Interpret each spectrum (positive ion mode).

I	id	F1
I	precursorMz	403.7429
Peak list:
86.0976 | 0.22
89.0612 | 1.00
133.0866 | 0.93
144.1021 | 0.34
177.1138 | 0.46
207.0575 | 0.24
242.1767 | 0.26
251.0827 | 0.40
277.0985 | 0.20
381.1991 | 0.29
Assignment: Low-mass fragments fit 89.0612 C4H9O2+, 86.0976 C5H12N+. Often a marker: 89.0612 (polyethylene glycol unit), 86.0976 (leucine or isoleucine immonium); isomers are possible. RT 3.7 min.

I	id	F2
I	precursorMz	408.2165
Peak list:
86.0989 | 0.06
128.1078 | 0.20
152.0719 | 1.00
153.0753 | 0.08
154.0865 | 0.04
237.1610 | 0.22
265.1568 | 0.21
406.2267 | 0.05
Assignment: Candidate ion formulas, none certain: C18H35NO7P+ (score 0.72, explains 86%); C20H30N3O6+ (score 0.14, explains 86%). The first would be C18H34NO7P as [M+H]+. If C18H35NO7P+: assigned ions: 265.1568 C12H26O4P+, 237.1610 C11H26O3P+, 154.0865 C8H12NO2+, 152.0719 C8H10NO2+, 128.1078 C7H14NO+. RT 3.6 min.

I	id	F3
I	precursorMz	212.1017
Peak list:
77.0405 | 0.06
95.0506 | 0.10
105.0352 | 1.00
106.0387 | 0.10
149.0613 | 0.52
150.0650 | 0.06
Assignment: [M+H]+ of C11H14O4; best candidate, uncertain: 2-(2-Hydroxyethoxy)ethyl benzoate, O=C(OCCOCCO)c1ccccc1. Class: Benzene and substituted derivatives. What was isolated is the M+1 isotope of that ion. RT 3.7 min.

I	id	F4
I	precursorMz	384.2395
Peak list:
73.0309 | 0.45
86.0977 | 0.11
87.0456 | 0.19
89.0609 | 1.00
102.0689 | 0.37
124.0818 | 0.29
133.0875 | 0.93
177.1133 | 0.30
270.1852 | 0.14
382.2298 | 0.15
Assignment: Low-mass fragments fit 89.0609 C4H9O2+, 87.0456 C4H7O2+, 86.0977 C5H12N+. Often a marker: 89.0609 (polyethylene glycol unit); isomers are possible. RT 3.7 min.

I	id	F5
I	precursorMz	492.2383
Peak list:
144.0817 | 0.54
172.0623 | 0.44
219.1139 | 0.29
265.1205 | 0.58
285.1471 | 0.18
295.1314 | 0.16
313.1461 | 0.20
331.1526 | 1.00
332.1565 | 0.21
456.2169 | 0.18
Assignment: C24H34N3O8+; most likely C24H33N3O8 as [M+H]+. No structure assigned. RT 3.7 min.
Peak assignments: 144.0817: C10H10N+ | 172.0623: C7H10NO4+ | 219.1139: C12H15N2O2+ | 265.1205: C13H17N2O4+ | 313.1461: C19H21O4+ | 456.2169: C24H30N3O6+

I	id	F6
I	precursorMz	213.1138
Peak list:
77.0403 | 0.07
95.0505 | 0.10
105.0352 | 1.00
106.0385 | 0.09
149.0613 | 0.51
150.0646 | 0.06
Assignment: Tentative composition C11H17O4+. This scan alone may not settle the call. RT 3.7 min.
Peak assignments: 77.0403: C6H5+ | 95.0505: C6H7O+ | 105.0352: C7H5O+ | 149.0613: C9H9O2+

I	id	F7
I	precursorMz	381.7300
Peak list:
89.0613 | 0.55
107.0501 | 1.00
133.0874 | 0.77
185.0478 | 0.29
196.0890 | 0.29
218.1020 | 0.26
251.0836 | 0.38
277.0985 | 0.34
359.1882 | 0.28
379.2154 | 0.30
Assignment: Low-mass fragments fit 89.0613 C4H9O2+. Often a marker: 89.0613 (polyethylene glycol unit); isomers are possible. RT 3.6 min.

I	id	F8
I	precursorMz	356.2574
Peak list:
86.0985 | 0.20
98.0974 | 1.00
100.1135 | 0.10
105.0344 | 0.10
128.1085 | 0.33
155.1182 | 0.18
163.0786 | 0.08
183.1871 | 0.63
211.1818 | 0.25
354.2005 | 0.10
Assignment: Tentative composition C18H34N3O4+. RT 3.6 min.
Peak assignments: 86.0985: C5H12N+ | 98.0974: C6H12N+ | 100.1135: C6H14N+ | 105.0344: C7H5O+ | 128.1085: C7H14NO+ | 155.1182: C8H15N2O+ | 183.1871: C11H23N2+ | 211.1818: C12H23N2O+

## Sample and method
Species: Homo sapiens
Instrument: maXis
Preparation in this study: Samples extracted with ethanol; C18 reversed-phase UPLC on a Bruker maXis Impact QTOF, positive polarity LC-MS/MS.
Method: C18 RP-UPLC maXis Impact positive mode
Material: feces
Clinical group: healthy late preterm infant
Keywords: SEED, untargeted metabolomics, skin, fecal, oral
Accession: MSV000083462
